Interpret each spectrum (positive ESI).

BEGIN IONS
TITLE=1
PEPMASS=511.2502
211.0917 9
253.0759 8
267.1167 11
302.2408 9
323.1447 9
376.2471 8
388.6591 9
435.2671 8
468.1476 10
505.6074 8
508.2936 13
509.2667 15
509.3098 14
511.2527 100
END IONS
Best ion formula, uncertain: C22H35N6O8+. The call may need more than this one scan. tR 254 s.

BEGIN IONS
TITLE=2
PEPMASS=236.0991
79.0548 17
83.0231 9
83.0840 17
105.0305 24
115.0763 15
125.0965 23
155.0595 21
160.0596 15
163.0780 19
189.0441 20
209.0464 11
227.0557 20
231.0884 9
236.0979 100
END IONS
No annotation. tR 252 s.

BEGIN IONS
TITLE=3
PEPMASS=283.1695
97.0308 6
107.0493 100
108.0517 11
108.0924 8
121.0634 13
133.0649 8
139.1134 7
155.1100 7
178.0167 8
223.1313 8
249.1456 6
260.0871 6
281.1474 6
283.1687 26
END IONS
Best ion formula, uncertain: C19H23O2+. Confidence 0.80. tR 252 s.

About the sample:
Organism or sample type: Homo sapiens
Instrument: maXis
Preparation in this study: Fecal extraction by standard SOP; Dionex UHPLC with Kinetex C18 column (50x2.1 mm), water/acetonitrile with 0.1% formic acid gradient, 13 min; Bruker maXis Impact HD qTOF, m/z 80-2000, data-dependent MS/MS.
Material: feces
Study: Danone fermentation study
Keywords: fecal, fermentation, fermented foods
Repository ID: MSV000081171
